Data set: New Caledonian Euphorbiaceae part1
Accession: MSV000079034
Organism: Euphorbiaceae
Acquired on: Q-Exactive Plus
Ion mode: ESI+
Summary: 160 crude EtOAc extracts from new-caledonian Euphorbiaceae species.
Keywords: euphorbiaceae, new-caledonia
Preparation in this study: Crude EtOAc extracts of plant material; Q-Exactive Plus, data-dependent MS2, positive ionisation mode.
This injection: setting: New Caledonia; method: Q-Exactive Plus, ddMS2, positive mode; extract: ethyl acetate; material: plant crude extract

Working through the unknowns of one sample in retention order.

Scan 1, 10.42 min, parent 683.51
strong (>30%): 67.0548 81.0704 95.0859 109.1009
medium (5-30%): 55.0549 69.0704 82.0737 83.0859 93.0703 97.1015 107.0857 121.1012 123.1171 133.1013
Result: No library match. No confident formula. Fragments with one fitting formula: 95.0859 C7H11+, 81.0704 C6H9+, 67.0548 C5H7+.

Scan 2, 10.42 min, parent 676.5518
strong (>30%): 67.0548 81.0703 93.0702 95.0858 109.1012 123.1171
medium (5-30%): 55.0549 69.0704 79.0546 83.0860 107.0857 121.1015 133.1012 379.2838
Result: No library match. No confident formula. Fragments with one fitting formula: 95.0858 C7H11+, 81.0703 C6H9+, 67.0548 C5H7+.

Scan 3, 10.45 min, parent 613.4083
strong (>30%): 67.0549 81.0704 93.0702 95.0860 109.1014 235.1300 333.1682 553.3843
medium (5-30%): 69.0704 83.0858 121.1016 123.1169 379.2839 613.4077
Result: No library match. No confident formula. Fragments with one fitting formula: 95.0860 C7H11+, 81.0704 C6H9+, 67.0549 C5H7+.

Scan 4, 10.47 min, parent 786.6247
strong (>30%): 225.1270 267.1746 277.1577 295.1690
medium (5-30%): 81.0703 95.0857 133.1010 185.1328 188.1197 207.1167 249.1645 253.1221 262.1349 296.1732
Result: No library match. No confident formula. Fragments with one fitting formula: 133.1010 C10H13+, 95.0857 C7H11+, 81.0703 C6H9+.

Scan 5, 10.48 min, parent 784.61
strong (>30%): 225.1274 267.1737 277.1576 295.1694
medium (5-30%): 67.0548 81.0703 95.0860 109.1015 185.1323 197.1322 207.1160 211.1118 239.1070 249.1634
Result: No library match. No confident formula. Fragments with one fitting formula: 109.1015 C8H13+, 95.0860 C7H11+, 81.0703 C6H9+.

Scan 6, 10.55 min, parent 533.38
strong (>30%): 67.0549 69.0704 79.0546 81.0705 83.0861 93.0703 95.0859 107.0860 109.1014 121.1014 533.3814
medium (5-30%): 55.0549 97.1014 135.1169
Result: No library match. No confident formula. Fragments with one fitting formula: 81.0705 C6H9+, 69.0704 C5H9+, 67.0549 C5H7+.

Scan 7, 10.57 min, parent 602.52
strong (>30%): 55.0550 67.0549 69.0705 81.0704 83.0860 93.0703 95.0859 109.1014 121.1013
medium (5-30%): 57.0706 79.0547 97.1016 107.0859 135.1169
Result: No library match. No confident formula. Fragments with one fitting formula: 95.0859 C7H11+, 81.0704 C6H9+, 67.0549 C5H7+.

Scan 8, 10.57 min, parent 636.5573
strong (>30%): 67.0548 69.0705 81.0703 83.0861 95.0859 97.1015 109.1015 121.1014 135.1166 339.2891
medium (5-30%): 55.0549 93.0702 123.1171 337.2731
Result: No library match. No confident formula. Fragments with one fitting formula: 95.0859 C7H11+, 81.0703 C6H9+, 67.0548 C5H7+.

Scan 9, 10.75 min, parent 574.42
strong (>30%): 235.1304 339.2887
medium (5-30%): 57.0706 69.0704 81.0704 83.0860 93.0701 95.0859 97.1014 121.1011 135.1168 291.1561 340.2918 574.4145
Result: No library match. No confident formula. Fragments with one fitting formula: 95.0859 C7H11+, 83.0860 C6H11+, 81.0704 C6H9+.

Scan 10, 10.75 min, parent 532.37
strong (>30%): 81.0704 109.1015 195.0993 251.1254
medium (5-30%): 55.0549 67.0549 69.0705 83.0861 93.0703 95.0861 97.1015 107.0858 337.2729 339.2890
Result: Tentative composition C30H52NaO6+.

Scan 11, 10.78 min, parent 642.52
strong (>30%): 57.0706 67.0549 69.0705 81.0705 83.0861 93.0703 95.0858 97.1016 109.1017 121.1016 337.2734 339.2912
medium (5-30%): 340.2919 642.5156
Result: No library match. No confident formula. Fragments with one fitting formula: 95.0858 C7H11+, 81.0705 C6H9+, 67.0549 C5H7+.

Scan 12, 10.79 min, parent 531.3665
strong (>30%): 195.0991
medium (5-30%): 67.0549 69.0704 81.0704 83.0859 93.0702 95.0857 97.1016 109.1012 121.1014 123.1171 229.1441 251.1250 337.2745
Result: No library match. No confident formula. Fragments with one fitting formula: 109.1012 C8H13+, 81.0704 C6H9+, 67.0549 C5H7+.

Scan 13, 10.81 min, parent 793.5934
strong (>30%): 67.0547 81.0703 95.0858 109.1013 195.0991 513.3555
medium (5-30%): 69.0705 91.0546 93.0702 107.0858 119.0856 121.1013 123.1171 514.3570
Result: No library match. No confident formula. Fragments with one fitting formula: 109.1013 C8H13+, 81.0703 C6H9+, 67.0547 C5H7+.

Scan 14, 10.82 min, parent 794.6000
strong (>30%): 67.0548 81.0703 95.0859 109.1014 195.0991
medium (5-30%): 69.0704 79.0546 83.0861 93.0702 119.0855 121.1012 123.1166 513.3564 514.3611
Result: Tentative composition C48H82NaO7+.

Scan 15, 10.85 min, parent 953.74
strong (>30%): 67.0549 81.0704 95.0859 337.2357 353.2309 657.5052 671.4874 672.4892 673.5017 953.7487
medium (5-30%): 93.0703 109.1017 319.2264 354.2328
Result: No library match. No confident formula. Fragments with one fitting formula: 95.0859 C7H11+, 81.0704 C6H9+, 67.0549 C5H7+.
